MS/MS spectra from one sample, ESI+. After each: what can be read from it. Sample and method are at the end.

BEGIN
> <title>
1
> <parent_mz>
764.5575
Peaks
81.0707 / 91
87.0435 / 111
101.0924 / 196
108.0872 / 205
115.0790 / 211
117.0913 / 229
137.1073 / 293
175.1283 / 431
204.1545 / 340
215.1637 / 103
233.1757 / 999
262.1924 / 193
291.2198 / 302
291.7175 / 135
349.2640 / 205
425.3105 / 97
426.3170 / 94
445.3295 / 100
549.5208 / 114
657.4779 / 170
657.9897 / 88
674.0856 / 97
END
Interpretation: Tentative composition C44H79NO7P+. A better scan would help confirm this. Elutes at 502 s.

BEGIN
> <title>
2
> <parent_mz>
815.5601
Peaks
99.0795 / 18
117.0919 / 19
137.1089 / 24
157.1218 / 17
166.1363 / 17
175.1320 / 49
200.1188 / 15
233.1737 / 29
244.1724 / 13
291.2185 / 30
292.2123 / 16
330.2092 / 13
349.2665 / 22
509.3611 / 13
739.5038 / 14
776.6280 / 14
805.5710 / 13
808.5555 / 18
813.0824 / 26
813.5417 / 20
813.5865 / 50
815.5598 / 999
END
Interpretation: Tentative composition C42H82NNaO10P+. What was isolated is the M+1 isotope of that ion. Elutes at 509 s.

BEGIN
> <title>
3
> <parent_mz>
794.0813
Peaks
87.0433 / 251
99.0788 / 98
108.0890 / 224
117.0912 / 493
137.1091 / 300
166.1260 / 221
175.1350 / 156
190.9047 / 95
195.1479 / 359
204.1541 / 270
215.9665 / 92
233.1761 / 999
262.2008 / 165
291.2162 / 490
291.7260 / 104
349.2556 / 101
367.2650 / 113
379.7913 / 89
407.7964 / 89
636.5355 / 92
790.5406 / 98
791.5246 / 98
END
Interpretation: By mass alone: 117.0912 C6H13O2+, 87.0433 C4H7O2+. No confident formula. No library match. Elutes at 509 s.

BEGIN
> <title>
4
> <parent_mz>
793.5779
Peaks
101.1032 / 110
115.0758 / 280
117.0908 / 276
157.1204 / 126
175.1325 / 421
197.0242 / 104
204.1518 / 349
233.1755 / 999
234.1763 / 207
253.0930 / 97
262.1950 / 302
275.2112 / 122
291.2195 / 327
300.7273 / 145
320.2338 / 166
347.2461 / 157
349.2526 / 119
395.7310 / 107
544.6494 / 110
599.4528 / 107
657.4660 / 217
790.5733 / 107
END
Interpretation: By mass alone: 117.0908 C6H13O2+, 115.0758 C6H11O2+. No confident formula. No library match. Elutes at 510 s.

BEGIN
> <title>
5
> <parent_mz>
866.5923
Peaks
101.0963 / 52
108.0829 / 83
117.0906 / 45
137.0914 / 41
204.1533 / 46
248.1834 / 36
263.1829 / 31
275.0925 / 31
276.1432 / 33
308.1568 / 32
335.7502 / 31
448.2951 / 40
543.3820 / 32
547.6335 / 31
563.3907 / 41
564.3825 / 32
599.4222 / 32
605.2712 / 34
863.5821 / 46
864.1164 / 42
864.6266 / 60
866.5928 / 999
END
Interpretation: Tentative composition C48H85NO10P+. A better scan would help confirm this. Elutes at 514 s.

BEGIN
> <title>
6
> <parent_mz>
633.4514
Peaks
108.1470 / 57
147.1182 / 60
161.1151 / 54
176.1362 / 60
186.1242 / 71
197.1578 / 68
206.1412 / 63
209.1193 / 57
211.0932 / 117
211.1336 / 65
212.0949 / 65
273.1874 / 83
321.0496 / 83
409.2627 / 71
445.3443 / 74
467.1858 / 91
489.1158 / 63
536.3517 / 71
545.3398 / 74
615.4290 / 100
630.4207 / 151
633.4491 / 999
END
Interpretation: Tentative composition C39H62NaO5+. This ion alone may not settle the call. Elutes at 514 s.

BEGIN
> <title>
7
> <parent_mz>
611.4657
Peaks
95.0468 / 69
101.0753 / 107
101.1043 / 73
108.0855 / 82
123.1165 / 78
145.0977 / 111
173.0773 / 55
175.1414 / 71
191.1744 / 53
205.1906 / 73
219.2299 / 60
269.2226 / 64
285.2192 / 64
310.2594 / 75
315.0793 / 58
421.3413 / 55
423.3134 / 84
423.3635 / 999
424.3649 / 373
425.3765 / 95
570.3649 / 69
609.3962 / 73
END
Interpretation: Tentative composition C39H63O5+. A better scan would help confirm this. Elutes at 515 s.

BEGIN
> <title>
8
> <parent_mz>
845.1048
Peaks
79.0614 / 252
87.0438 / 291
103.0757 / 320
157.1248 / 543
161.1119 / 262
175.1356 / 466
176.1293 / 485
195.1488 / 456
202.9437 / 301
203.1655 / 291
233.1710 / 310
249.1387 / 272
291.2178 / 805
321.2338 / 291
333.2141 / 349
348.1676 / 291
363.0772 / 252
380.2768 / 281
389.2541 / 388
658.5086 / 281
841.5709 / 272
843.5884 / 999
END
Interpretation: By mass alone: 103.0757 C5H11O2+, 87.0438 C4H7O2+. No confident formula. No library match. Elutes at 516 s.

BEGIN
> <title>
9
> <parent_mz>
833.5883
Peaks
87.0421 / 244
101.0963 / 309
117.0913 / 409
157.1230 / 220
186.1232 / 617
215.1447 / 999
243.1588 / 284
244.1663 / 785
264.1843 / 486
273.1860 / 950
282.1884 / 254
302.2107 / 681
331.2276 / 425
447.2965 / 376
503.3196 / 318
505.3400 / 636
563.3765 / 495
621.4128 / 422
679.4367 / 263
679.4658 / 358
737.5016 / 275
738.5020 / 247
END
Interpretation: By mass alone: 117.0913 C6H13O2+, 101.0963 C6H13O+. No confident formula. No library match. Elutes at 520 s.

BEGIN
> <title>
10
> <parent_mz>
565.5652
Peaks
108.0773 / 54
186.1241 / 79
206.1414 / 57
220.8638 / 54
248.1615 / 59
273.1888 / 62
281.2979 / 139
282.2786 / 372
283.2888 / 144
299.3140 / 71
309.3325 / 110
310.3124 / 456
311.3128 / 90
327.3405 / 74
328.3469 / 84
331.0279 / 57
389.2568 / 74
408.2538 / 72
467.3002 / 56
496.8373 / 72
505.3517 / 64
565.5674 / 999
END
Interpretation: The ion is C36H73N2O2+. A better scan would help confirm this. Elutes at 522 s.

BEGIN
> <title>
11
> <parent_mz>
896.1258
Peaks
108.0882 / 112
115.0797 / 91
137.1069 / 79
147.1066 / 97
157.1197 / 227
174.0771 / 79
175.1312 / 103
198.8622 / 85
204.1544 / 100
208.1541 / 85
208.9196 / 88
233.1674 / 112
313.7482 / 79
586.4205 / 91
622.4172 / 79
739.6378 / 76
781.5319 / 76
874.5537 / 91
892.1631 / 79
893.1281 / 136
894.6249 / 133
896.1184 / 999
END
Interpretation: By mass alone: 174.0771 C8H8N5+, 137.1069 C8H13N2+. No confident formula. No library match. Elutes at 523 s.

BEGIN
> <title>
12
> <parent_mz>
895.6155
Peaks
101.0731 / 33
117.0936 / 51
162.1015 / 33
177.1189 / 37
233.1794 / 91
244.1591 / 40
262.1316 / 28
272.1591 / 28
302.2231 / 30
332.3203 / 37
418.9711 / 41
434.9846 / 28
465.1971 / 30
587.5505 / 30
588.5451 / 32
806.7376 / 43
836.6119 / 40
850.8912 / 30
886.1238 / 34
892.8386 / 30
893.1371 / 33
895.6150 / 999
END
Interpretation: No confident formula. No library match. Elutes at 525 s.

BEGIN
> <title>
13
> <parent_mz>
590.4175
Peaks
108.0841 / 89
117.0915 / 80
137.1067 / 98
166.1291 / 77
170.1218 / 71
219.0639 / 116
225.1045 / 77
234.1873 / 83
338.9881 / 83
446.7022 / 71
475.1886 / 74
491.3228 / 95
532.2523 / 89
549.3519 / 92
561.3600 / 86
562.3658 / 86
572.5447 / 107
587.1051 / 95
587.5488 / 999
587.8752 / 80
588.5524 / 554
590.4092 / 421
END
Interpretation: By mass alone: 137.1067 C8H13N2+, 117.0915 C6H13O2+. No confident formula. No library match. Elutes at 527 s.

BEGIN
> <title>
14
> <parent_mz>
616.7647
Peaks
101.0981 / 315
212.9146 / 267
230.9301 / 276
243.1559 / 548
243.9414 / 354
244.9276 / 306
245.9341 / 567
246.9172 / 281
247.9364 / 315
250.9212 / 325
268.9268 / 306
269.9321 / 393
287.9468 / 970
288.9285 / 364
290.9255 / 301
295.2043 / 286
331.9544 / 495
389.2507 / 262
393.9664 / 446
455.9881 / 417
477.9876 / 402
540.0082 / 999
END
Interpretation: Reads as inorganic or metal-containing ion. (p = 0.65). Elutes at 535 s.

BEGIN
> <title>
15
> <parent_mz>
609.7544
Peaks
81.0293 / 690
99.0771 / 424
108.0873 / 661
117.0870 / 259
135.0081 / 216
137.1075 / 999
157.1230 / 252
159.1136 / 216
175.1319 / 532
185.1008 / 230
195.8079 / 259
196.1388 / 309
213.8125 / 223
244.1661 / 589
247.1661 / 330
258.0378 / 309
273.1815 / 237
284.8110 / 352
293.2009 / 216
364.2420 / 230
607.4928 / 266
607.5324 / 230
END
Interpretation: By mass alone: 137.1075 C8H13N2+. No confident formula. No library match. Elutes at 538 s.

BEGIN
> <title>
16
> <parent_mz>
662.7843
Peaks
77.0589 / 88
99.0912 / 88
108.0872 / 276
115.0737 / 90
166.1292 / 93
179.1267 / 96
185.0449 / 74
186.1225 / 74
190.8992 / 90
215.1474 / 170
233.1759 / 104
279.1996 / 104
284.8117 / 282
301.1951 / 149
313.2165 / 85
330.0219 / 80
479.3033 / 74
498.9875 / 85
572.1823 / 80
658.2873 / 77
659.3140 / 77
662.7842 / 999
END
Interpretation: By mass alone: 99.0912 C5H11N2+, 77.0589 C3H9O2+. No confident formula. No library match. Elutes at 555 s.

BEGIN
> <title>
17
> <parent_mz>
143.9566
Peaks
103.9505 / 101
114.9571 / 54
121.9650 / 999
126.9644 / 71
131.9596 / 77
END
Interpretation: Reads as inorganic or metal-containing ion. A better scan would help confirm this. (p = 0.73). Elutes at 571 s.

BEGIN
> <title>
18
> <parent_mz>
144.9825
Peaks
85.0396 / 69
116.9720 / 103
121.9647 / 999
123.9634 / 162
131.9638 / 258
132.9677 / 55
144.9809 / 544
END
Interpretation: Reads as inorganic or metal-containing ion. (p = 0.80). Elutes at 574 s.

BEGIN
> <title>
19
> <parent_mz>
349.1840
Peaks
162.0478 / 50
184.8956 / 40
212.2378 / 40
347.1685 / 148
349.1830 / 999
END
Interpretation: Tentative composition C15H26N4NaO4+. Elutes at 574 s.

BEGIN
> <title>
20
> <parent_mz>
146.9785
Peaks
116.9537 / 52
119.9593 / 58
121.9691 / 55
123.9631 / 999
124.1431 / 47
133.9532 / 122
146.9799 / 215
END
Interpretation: Reads as inorganic or metal-containing ion. (p = 0.80). Elutes at 593 s.

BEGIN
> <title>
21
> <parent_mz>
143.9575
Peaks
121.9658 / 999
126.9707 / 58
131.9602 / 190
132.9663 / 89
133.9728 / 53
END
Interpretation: Reads as inorganic or metal-containing ion. A better scan would help confirm this. (p = 0.51). Elutes at 594 s.

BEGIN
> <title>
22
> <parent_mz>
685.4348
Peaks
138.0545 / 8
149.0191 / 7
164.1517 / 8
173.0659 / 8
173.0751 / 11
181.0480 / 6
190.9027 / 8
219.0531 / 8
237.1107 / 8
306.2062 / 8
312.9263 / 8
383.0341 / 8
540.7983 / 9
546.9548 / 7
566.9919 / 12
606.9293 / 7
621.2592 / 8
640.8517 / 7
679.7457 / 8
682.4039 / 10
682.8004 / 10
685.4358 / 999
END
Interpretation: The ion is C42H63NaO4P+. This ion alone may not settle the call. Elutes at 600 s.
